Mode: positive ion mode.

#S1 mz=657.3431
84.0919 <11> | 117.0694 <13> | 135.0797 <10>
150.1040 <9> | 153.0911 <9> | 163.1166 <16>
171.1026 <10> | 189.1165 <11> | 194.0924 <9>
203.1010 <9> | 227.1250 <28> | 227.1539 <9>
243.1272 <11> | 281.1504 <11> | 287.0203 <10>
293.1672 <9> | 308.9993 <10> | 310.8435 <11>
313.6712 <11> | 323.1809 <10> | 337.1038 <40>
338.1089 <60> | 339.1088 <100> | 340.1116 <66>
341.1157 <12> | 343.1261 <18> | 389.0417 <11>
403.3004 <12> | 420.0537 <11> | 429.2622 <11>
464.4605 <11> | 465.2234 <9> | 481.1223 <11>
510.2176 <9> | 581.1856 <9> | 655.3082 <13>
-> Small ions: 171.1026 C9H15O3+, 117.0694 C9H9+. No confident formula. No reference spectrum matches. RT = 6.4 min

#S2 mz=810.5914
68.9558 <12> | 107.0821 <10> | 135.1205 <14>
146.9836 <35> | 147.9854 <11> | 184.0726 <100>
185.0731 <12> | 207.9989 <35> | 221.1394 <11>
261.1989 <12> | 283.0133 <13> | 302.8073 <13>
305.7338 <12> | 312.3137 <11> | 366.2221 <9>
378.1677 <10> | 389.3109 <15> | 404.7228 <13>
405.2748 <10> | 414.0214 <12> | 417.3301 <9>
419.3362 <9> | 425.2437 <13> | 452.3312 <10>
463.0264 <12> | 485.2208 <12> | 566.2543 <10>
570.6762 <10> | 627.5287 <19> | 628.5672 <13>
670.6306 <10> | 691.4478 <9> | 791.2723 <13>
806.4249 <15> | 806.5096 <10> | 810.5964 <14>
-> Ion formula probably C44H86NNaO8P+. Another ion of the same compound would help confirm this. Confidence 0.77. RT = 8.4 min

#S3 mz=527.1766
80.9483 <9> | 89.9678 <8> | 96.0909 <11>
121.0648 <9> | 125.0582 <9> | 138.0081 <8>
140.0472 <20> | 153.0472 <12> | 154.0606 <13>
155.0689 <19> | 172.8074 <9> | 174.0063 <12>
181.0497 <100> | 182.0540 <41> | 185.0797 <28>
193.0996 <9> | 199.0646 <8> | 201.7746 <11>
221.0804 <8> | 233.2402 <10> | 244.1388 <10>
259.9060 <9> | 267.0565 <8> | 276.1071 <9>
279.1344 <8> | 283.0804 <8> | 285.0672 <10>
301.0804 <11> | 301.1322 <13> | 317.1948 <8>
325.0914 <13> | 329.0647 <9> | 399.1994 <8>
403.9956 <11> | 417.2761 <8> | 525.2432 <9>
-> Ion formula probably C24H31O13+. This scan alone may not settle the call. RT = 4.1 min

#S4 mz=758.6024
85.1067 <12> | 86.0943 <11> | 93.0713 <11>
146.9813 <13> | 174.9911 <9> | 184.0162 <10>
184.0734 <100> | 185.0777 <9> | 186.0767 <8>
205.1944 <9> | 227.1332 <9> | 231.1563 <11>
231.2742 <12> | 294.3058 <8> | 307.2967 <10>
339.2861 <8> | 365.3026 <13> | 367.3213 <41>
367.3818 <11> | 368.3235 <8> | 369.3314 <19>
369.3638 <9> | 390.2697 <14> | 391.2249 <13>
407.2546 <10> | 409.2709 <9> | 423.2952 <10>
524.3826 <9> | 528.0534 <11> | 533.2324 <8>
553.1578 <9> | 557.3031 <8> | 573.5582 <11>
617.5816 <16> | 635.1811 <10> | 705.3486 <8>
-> Mass differences fit C2H8NO4P to 617.5816. Peaks explained: 573.5582 C39H73O2+, 407.2546 C20H40O6P+, 367.3213 C23H43O3+, 184.0734 C5H15NO4P+. Ion formula probably C43H85NO7P+. Likely class: Glycerophospholipids. Confidence 0.74. RT = 8.6 min

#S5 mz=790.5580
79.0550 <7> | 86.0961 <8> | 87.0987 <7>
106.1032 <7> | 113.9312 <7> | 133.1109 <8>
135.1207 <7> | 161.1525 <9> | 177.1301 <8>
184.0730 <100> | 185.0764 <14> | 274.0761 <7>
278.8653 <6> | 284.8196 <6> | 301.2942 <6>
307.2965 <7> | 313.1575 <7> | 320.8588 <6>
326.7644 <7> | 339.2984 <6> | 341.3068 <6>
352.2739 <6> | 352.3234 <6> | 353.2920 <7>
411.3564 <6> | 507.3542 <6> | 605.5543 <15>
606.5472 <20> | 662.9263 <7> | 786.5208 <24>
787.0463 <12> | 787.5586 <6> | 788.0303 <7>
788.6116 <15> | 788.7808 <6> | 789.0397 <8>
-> Main product ions: 606.5472 C38H72NO4+, 184.0730 C5H15NO4P+. C42H81NO10P+; most likely C42H80NO10P as [M+H]+. No structure assigned. Likely class: Glycerophospholipids. Confidence 0.74. RT = 10.1 min

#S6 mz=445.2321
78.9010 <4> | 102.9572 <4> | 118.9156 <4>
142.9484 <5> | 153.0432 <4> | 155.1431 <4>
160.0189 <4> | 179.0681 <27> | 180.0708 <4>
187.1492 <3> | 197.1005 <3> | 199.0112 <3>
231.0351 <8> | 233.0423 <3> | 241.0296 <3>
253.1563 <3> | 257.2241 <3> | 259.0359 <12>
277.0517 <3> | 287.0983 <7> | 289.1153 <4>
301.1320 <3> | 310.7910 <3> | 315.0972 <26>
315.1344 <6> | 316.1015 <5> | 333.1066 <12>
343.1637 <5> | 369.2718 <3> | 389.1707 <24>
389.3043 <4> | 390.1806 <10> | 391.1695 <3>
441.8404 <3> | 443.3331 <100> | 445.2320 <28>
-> Mass differences fit C4H8 to 389.1707. Fragments: 389.1707 C16H31NaO7P+, 343.1637 C15H29NaO5P+, 333.1066 C12H23NaO7P+, 315.1344 C13H25NaO5P+, 315.0972 C12H21NaO6P+, 179.0681 C8H12NaO3+. Ion formula probably C20H39NaO7P+. RT = 7.9 min

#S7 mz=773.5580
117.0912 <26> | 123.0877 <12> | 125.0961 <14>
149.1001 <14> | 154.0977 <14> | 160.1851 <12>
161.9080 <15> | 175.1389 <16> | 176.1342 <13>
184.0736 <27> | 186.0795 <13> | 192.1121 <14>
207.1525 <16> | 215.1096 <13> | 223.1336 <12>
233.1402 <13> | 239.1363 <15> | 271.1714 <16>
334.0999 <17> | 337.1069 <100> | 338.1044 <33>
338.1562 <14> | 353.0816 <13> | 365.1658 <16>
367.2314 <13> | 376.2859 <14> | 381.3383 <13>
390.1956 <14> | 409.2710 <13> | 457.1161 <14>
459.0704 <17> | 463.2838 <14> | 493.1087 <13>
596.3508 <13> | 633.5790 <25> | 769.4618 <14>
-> Small ions: 117.0912 C6H13O2+. No confident formula. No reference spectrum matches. RT = 6.5 min

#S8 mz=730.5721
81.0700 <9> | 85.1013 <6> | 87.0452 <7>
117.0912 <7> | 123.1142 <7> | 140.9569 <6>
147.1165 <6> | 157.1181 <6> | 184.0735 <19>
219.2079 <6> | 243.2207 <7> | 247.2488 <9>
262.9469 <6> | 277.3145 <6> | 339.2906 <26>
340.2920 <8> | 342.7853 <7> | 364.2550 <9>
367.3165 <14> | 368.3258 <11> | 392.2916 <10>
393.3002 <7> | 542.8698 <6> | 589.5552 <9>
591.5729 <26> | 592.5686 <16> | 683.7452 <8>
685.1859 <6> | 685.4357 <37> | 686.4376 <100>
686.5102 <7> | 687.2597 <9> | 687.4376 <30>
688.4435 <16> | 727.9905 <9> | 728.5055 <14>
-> Assigned ions: 591.5729 C39H75O3+, 339.2906 C21H39O3+. Ion formula probably C41H81NO7P+. Much of the strong signal is not assigned to this ion. RT = 9.6 min

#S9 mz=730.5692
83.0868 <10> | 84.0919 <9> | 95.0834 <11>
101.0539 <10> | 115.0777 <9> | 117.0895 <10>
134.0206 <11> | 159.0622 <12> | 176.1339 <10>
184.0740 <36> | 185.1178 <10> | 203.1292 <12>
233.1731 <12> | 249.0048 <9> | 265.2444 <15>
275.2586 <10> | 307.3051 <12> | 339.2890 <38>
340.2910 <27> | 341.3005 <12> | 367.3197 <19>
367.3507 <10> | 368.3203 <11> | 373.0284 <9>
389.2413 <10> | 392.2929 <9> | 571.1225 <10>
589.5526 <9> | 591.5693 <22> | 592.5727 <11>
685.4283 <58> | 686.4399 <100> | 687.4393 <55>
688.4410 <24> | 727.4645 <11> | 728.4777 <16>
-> Ion formula probably C41H81NO7P+. This scan alone may not settle the call. Much of the strong signal is not assigned to this ion. RT = 10.0 min

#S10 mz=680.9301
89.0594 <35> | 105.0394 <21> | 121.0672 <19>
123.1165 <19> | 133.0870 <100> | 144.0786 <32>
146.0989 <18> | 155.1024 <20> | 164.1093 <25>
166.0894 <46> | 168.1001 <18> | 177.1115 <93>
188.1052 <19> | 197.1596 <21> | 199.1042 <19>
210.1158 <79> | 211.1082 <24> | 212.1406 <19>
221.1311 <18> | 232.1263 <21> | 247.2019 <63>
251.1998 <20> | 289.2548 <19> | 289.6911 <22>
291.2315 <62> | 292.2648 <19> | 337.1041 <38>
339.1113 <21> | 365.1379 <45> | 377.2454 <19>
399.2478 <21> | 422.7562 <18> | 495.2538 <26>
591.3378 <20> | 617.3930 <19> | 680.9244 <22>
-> Small ions: 123.1165 C9H15+, 89.0594 C4H9O2+. No confident formula. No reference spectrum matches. RT = 7.1 min

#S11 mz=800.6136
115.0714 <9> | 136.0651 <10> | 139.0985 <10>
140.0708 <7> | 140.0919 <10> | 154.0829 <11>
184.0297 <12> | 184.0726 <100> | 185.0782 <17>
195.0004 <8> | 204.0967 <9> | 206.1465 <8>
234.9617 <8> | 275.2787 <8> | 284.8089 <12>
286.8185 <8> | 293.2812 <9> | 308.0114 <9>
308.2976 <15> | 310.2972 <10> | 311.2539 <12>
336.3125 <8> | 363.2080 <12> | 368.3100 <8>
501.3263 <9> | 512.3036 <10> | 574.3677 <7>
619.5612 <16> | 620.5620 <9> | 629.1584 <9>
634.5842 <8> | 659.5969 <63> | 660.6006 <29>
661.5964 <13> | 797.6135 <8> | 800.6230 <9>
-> Mass differences fit C2H8NO4P to 659.5969. Main product ions: 659.5969 C43H79O4+, 363.2080 C21H32O3P+, 184.0726 C5H15NO4P+. Ion formula probably C45H87NO8P+. Likely class: Glycerophospholipids. Confidence 0.87. RT = 9.7 min

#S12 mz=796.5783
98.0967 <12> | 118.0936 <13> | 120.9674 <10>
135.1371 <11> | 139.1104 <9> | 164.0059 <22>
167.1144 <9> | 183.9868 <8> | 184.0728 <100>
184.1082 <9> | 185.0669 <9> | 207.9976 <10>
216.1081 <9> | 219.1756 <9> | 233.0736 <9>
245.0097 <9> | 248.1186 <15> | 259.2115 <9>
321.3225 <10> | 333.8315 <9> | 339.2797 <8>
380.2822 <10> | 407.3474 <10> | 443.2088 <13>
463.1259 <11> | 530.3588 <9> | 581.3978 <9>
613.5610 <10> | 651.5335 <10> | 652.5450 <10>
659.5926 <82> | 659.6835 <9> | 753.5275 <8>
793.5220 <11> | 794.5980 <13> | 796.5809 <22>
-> Ion formula probably C45H83NO8P+. This scan alone may not settle the call. Confidence 0.57. RT = 9.3 min

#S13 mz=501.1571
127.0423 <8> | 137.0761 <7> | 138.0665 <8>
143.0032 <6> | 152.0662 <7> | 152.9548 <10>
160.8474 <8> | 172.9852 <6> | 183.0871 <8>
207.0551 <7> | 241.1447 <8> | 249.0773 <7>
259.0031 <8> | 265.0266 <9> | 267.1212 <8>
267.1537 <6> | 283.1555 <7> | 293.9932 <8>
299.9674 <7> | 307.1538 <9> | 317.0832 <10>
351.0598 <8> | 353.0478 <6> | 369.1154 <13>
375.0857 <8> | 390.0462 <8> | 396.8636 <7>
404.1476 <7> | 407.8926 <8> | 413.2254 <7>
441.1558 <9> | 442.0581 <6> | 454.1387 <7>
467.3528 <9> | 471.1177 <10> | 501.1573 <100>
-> Mass differences fit C5H8O4 to 369.1154. Ion formula probably C20H30NaO13+. Another ion of the same compound would help confirm this. RT = 3.1 min

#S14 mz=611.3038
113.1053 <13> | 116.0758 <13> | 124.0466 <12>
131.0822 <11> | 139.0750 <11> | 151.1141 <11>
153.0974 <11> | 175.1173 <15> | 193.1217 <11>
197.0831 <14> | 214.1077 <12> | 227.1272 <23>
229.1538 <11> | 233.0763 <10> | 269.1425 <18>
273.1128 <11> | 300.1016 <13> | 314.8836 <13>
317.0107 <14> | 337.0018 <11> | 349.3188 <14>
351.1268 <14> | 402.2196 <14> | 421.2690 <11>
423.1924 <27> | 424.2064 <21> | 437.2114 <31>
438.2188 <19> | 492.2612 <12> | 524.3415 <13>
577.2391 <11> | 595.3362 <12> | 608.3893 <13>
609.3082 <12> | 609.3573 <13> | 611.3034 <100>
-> The ion is C29H48NaO12+. Another ion of the same compound would help confirm this. RT = 6.0 min

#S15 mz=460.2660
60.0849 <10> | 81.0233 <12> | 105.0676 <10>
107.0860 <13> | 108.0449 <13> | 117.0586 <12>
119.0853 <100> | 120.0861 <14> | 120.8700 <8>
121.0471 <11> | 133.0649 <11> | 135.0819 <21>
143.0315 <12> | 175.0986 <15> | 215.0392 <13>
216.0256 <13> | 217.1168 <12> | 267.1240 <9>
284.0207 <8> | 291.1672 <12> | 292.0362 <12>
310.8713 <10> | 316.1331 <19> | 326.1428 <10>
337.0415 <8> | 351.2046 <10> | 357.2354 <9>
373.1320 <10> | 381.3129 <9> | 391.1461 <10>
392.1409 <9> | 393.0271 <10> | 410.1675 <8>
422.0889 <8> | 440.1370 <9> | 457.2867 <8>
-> Ion formula probably C26H38NO6+. This scan alone may not settle the call. RT = 6.2 min

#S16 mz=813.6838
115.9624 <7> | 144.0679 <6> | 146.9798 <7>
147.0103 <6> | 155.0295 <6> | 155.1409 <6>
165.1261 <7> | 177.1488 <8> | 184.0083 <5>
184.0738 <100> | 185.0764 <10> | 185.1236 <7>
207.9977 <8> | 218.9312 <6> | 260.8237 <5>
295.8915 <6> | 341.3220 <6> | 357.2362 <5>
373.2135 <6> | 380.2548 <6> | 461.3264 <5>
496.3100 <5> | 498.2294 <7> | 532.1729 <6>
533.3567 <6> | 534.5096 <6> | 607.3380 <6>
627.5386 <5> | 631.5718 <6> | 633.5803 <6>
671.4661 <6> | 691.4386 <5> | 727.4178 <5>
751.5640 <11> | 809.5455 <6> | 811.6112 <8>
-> Main product ions: 380.2548 C18H39NO5P+, 184.0738 C5H15NO4P+, 177.1488 C9H21O3+. Probably SM 42:2;O2, C47H93N2O6P, as [M+H]+. Confidence 0.80. RT = 8.3 min

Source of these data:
Species: Mus musculus
Acquired on: maXis
Study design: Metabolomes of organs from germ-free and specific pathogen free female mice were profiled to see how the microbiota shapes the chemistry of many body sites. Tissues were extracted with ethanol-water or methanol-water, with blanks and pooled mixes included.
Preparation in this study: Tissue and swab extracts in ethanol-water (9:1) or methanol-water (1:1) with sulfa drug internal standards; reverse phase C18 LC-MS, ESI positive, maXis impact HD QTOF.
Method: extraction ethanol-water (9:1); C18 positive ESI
Genotype: specific pathogen free
Sex: female
Health: healthy
Extract: ethanol-water (9:1)
Study: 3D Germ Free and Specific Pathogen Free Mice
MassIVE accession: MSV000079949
